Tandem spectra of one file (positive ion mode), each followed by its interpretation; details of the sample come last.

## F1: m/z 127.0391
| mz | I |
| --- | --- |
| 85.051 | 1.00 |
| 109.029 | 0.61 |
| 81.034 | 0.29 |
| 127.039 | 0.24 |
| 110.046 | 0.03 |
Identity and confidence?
Ion formula C6H7O3+; adduct and structure open. Retention 2.6 min.

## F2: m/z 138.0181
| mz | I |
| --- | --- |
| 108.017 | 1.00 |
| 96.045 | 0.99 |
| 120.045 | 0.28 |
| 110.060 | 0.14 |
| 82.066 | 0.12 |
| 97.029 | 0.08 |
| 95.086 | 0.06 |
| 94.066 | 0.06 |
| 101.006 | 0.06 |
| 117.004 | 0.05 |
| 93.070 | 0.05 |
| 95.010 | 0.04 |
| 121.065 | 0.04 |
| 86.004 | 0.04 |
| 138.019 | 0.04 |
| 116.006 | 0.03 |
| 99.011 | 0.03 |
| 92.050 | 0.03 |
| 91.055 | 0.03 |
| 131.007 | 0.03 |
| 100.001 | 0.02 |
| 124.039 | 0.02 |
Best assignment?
Unknown. Retention 2.5 min.

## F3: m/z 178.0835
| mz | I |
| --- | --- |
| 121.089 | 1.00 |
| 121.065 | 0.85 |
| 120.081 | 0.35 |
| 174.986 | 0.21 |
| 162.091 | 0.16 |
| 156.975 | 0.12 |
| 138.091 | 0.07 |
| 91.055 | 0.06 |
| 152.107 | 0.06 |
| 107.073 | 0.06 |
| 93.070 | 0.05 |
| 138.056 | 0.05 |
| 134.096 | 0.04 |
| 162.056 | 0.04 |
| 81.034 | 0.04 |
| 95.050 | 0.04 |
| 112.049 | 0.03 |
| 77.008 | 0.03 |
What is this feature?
Small ions: 138.091 C8H12NO+, 93.070 C7H9+. Retention 2.2 min.

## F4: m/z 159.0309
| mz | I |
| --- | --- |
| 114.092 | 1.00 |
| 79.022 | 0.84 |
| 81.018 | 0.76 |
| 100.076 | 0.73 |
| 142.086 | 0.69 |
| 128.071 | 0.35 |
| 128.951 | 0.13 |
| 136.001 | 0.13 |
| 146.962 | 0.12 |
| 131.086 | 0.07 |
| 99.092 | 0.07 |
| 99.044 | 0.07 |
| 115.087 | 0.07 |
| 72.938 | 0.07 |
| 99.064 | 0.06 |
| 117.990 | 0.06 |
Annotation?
No annotation. Retention 2.9 min.

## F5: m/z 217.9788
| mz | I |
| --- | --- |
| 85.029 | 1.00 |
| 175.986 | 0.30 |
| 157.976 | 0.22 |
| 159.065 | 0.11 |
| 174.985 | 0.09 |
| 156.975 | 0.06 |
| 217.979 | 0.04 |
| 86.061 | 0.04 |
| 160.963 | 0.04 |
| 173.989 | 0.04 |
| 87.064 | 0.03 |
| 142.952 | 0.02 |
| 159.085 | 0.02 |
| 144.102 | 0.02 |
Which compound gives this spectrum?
Likely inorganic or metal-containing ion. Confidence 0.80. Retention 2.0 min.

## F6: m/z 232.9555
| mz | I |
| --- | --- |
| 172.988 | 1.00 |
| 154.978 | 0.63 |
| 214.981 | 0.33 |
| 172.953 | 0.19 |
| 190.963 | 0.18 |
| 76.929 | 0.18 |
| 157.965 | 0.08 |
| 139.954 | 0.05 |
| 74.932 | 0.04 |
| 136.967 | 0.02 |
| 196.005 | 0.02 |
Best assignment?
Likely inorganic or metal-containing ion. Confidence 0.80. Retention 1.9 min.

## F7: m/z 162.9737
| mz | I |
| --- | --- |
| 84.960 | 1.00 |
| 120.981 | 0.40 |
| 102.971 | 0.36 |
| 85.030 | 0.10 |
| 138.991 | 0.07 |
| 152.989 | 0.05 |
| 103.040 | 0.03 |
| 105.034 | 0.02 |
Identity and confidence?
Likely inorganic or metal-containing ion. Confidence 0.80. Retention 2.2 min.

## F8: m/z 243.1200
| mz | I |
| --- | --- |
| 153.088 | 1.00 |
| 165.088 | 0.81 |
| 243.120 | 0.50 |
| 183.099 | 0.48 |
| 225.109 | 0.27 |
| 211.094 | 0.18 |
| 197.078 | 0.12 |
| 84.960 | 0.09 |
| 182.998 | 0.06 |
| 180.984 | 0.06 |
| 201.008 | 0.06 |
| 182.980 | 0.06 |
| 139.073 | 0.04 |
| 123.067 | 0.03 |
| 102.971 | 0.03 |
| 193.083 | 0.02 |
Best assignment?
Mass differences fit H2O to 225.109, CH4O to 211.094, C2H6O to 197.078, C2H4O2 to 183.099. Retention 1.9 min.

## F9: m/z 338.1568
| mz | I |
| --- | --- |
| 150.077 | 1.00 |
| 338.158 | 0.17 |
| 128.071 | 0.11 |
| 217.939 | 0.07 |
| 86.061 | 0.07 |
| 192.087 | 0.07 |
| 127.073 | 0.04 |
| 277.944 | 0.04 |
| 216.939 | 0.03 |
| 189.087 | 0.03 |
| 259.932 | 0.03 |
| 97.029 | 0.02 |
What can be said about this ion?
C13H20N7O4+; most likely C13H19N7O4 as [M+H]+. No structure assigned. Confidence 0.81. Retention 2.7 min.
Peaks:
m/z 338.158 C13H20N7O4+ (precursor)
m/z 128.071 C6H10NO2+
m/z 86.061 C4H8NO+

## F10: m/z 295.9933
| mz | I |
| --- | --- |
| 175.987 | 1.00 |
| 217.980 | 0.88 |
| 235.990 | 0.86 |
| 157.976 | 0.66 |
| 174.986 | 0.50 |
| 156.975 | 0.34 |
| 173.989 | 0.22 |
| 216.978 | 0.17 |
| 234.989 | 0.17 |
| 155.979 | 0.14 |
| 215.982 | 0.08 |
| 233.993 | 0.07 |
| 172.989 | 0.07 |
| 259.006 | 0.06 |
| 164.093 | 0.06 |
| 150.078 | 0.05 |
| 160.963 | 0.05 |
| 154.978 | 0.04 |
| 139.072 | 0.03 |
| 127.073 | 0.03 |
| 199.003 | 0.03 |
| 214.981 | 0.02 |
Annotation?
Likely inorganic or metal-containing ion. Confidence 0.80. Retention 2.0 min.

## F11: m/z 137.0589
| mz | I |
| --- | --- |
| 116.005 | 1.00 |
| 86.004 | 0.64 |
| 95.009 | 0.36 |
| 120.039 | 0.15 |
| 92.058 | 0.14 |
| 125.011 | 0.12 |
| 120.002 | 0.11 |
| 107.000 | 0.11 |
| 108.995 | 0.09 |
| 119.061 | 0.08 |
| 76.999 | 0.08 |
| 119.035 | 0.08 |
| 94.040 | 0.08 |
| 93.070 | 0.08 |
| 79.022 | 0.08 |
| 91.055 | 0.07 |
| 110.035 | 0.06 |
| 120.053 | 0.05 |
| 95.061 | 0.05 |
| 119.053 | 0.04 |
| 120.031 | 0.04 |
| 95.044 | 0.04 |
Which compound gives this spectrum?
Small ions: 110.035 C4H4N3O+, 95.061 C5H7N2+, 94.040 C4H4N3+, 93.070 C7H9+, 91.055 C7H7+. Retention 2.3 min.

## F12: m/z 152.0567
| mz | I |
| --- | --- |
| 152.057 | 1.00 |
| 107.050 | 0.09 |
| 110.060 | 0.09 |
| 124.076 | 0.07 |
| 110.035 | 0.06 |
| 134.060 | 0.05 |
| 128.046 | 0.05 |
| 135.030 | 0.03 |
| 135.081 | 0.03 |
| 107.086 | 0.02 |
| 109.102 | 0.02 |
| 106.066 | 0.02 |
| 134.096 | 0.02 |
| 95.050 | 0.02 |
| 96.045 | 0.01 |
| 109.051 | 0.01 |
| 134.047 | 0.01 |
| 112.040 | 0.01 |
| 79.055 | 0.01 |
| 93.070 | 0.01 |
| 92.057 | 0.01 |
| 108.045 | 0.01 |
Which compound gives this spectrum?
Mass differences fit NH3 to 135.030, H2O to 134.047, HNCO to 109.051. Small ions: 135.030 C5H3N4O+, 134.047 C5H4N5+, 112.040 C5H6NO2+, 110.060 C6H8NO+, 110.035 C4H4N3O+, 109.051 C4H5N4+, 108.045 C6H6NO+, 107.050 C7H7O+, 106.066 C7H8N+, 96.045 C5H6NO+, 95.050 C6H7O+. Retention 3.0 min.

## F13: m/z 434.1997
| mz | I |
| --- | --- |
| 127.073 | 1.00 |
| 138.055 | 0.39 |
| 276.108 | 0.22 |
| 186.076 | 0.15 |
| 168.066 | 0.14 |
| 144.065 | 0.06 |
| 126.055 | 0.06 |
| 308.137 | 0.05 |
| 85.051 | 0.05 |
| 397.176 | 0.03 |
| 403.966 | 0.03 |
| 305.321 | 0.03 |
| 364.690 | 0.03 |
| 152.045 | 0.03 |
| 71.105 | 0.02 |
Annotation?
Formula candidates: C17H33NNaO10+, score 0.57. The first would be C17H33NO10 as [M+Na]+. Under C17H33NNaO10+: assigned ions: 276.108 C11H18NO7+, 186.076 C8H12NO4+, 168.066 C8H10NO3+, 144.065 C6H10NO3+, 138.055 C7H8NO2+, 127.073 C5H12NaO2+, 126.055 C6H8NO2+. Retention 2.6 min.

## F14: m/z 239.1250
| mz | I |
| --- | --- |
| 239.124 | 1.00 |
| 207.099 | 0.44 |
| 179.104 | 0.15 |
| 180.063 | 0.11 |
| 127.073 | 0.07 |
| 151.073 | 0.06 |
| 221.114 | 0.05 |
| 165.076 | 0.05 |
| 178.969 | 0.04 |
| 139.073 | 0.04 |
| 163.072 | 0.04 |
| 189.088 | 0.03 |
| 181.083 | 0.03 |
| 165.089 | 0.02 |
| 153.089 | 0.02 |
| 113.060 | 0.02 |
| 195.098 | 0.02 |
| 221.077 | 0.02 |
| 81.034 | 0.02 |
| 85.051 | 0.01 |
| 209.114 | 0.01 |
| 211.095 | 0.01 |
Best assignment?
Tentative composition C9H15N6O2+. Confidence 0.51. Retention 2.0 min.
Peaks:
m/z 239.124 C9H15N6O2+ (precursor)
m/z 221.114 C9H13N6O+
m/z 207.099 C8H11N6O+
m/z 181.083 C6H9N6O+
m/z 179.104 C7H11N6+
m/z 165.089 C6H9N6+

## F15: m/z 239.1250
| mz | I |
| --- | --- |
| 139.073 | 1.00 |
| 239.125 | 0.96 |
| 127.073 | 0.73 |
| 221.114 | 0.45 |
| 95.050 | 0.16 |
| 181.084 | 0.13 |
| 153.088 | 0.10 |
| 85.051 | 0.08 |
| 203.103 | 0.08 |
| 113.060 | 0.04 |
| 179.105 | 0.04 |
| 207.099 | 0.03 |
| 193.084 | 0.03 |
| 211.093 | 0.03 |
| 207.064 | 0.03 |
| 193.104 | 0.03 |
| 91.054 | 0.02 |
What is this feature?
Mass differences fit H2O to 221.114. Retention 2.8 min.

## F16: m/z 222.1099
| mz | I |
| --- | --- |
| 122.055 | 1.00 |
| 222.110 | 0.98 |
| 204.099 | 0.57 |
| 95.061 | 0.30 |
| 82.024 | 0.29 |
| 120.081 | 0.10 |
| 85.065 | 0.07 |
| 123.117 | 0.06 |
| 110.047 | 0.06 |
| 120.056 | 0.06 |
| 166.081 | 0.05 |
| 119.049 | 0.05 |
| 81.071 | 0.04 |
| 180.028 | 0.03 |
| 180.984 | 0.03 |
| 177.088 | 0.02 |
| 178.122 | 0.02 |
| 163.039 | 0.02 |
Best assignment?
Tentative composition C10H17NNaO3+. Another ion of the same compound would help confirm this. Retention 2.7 min.

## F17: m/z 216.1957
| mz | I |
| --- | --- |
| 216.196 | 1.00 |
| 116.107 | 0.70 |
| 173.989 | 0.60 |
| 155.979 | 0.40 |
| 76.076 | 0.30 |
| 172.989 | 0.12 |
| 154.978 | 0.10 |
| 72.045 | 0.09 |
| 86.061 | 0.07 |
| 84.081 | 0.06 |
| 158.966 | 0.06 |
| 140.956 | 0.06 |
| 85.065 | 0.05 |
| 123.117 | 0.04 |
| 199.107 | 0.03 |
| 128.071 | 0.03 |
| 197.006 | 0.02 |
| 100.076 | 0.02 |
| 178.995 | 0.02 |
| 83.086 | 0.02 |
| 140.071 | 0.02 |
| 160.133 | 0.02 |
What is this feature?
C12H26NO2+; most likely C12H25NO2 as [M+H]+. No structure assigned. Retention 2.4 min.

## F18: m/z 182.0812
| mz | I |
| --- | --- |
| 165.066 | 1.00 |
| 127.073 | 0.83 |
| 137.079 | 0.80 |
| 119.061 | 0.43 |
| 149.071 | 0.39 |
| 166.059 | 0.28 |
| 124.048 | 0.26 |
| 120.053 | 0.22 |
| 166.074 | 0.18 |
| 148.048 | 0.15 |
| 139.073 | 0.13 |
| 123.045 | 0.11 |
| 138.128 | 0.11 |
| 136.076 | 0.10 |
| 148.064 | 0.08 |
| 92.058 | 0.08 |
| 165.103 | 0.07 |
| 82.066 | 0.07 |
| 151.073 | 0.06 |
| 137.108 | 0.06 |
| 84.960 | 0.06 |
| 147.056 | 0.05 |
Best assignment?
Tentative composition C9H12NO3+. Some main peaks are unassigned, so the spectrum may be mixed. Retention 2.3 min.

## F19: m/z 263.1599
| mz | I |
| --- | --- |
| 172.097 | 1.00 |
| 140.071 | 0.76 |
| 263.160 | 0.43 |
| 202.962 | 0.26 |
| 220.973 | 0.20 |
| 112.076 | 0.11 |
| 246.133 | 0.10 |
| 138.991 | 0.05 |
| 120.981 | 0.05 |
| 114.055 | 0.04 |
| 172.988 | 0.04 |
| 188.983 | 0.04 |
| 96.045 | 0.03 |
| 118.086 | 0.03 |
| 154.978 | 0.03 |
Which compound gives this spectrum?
C11H23N2O5+; most likely C11H22N2O5 as [M+H]+. No structure assigned. Confidence 0.83. Retention 2.0 min.
Peaks:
m/z 263.160 C11H23N2O5+ (precursor)
m/z 172.097 C8H14NO3+
m/z 140.071 C7H10NO2+
m/z 112.076 C6H10NO+

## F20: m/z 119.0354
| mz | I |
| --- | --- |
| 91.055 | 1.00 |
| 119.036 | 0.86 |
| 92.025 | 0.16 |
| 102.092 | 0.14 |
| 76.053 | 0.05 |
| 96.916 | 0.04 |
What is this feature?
Tentative composition C5H3N4+. Another ion of the same compound would help confirm this. Retention 2.3 min.

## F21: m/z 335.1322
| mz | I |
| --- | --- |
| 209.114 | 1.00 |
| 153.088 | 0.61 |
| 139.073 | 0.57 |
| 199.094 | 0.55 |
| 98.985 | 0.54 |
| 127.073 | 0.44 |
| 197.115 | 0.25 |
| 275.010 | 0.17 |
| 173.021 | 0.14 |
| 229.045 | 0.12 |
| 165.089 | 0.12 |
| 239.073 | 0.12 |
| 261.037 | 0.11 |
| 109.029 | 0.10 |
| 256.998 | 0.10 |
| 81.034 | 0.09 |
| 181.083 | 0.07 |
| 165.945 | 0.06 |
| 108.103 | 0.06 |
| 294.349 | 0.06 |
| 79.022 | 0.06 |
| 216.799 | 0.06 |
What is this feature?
Small ions: 109.029 C6H5O2+, 81.034 C5H5O+. Retention 1.9 min.

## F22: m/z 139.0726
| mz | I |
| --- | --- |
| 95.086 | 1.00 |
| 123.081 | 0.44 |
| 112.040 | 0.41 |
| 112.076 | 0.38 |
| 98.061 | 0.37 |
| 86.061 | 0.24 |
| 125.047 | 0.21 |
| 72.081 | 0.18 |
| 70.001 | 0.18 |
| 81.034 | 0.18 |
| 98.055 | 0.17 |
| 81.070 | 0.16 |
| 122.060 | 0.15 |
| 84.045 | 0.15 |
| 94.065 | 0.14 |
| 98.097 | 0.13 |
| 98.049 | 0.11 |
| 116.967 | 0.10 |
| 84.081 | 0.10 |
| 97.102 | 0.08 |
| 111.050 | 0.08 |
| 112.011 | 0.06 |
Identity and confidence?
Tentative composition C4H7N6+. May be an in-source fragment. Some main peaks are unassigned, so the spectrum may be mixed. Retention 2.6 min.

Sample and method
The study covers: Fungi, Bacteria, Eukaryota
Preparation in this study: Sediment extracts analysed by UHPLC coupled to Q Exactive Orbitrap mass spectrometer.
Study design: Ocean sediments from the Arctic and the Gulf of Maine were profiled by untargeted metabolomics. The runs are single environmental samples with no treatment groups.
Sample metadata: material: ocean sediment; method: UHPLC Q Exactive Orbitrap
Data set: Ocean Sediments
Keywords: Ocean sediments, marine metabolites
